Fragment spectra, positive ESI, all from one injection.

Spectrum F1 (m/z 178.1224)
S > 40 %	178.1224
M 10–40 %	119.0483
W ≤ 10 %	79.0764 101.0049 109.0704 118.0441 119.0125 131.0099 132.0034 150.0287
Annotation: Best ion formula, uncertain: C11H16NO+. Eluted at 0.3 min.

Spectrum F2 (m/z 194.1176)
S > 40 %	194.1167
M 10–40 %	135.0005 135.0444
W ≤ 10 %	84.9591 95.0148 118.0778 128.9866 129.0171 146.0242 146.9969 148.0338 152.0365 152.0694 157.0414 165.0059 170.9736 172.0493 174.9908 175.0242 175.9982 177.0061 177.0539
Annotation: C11H16NO2+; most likely C11H15NO2 as [M+H]+. No structure assigned. Eluted at 0.3 min.

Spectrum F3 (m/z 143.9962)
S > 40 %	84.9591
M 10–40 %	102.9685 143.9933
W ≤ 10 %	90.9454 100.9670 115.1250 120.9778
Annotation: Reads as inorganic or metal-containing ion. (p = 0.80). Eluted at 0.5 min.

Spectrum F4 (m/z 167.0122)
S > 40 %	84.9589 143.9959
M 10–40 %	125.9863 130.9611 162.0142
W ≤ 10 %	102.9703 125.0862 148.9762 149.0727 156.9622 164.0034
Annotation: Reads as inorganic or metal-containing ion. (p = 0.80). Eluted at 0.5 min.

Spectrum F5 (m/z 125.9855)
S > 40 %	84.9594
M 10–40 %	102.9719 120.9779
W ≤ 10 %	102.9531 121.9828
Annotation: Probably not a sample metabolite as such: calcium adduct ion, CaC3H4NO2+. (p = 0.65). Eluted at 1.0 min.

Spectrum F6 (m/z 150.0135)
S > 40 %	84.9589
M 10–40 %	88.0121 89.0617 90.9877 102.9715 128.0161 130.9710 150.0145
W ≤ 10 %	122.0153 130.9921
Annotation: Reads as inorganic or metal-containing ion. (p = 0.80). Eluted at 1.2 min.

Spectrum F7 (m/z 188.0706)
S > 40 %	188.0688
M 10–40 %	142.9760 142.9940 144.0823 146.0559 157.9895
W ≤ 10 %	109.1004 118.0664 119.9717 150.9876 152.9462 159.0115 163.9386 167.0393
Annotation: The ion is C11H10NO2+. Eluted at 1.8 min.

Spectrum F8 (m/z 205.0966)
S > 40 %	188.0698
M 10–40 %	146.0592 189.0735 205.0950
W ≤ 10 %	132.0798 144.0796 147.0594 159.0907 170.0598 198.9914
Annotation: [M+H]+ of C11H12N2O2, probably Tryptophan, NC(Cc1c[nH]c2ccccc12)C(=O)O. Likely class: Indoles and derivatives. (p = 0.83). Eluted at 1.8 min.
Chance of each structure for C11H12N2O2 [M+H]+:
  Tryptophan, NC(Cc1c[nH]c2ccccc12)C(=O)O, p=0.83
  none of these, p=0.17

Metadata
Organism: Mus musculus
Acquired on: Bruker impact HD (Q-TOF)
Study design: Maternal and fetal metabolites of pregnant mice at embryonic day 16.5 were profiled by LC-MS.
Sample metadata: time: embryonic day 16.5
Title: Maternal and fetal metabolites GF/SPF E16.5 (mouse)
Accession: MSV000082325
